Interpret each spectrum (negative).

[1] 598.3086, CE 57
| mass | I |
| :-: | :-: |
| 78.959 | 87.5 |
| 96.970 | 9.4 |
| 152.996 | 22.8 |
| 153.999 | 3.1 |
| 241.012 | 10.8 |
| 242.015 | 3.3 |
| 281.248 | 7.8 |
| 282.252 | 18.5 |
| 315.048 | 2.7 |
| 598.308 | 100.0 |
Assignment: [M-H]- of LPI 18:1, C27H51O12P. The selected precursor is its M+1 isotope peak. Retention 6.5 min.

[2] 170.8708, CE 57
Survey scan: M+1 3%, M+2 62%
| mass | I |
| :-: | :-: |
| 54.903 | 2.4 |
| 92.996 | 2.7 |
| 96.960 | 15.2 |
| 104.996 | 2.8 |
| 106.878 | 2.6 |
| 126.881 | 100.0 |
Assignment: Reads as inorganic or metal-containing ion. A better scan would help confirm this. Retention 6.6 min.

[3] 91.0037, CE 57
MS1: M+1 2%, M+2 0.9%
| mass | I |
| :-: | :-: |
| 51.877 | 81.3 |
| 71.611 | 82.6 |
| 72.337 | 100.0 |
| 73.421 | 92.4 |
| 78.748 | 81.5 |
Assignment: Ion formula probably C2H3O4-. A better scan would help confirm this. Some main peaks are unassigned, so the spectrum may be mixed. Retention 6.6 min.

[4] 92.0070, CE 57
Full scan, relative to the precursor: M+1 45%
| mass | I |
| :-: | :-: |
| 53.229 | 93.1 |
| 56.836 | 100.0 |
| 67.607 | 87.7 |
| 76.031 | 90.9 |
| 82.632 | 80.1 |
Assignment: Ion formula probably C2H3O4-. The selected precursor is its M+1 isotope peak. Retention 6.6 min.

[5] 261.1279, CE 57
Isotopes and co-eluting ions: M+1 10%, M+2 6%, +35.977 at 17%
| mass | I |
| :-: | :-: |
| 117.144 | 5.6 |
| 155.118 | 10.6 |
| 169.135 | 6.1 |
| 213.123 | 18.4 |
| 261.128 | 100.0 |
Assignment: The ion is C11H21N2O3S-. Retention 6.6 min.

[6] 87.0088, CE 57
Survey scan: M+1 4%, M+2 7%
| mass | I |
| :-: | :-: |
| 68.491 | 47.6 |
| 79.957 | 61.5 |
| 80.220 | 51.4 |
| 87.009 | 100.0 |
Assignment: The ion is C3H3O3-. A better scan would help confirm this. Some main peaks are unassigned, so the spectrum may be mixed. Retention 6.6 min.

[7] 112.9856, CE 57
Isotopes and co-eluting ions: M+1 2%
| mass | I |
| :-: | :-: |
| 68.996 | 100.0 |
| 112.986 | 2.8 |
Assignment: Ion C2F3O2-, likely [M-H]- of C2HF3O2; structure open. Class: Carboxylic acids and derivatives. A better scan would help confirm this. Retention 6.6 min.
Peak formulas, by exact mass: 112.986 precursor; 68.996 CF3- (loss of CO2)
Candidates for C2HF3O2 [M-H]-, with the chance of each: 49% Trifluoroacetic acid, O=C(O)C(F)(F)F; 8% 2,2-difluoro-2-hydroxyacetyl fluoride, O=C(F)C(O)(F)F; 4% difluoromethyl carbonofluoridate, O=C(F)OC(F)F; 39% not listed

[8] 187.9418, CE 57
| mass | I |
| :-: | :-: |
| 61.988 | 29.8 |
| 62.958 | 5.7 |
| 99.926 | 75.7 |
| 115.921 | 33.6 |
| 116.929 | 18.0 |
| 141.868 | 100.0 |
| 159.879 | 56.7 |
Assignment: Reads as inorganic or metal-containing ion. Retention 6.5 min.

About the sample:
Organism or sample type: Homo sapiens; Rickettsia parkeri
Mass spectrometer: Thermo Q Exactive HF hybrid Orbitrap
Preparation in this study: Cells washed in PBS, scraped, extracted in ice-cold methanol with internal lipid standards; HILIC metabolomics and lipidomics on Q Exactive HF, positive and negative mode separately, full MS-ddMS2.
Run details: strain: A549; material: A549 cells; treatment: Rickettsia parkeri infection; time: 4 days; genotype: Rickettsia parkeri & human
Dataset: Evolutionary genomics identifies host-directed therapeutics to treat intracellular bacterial infections
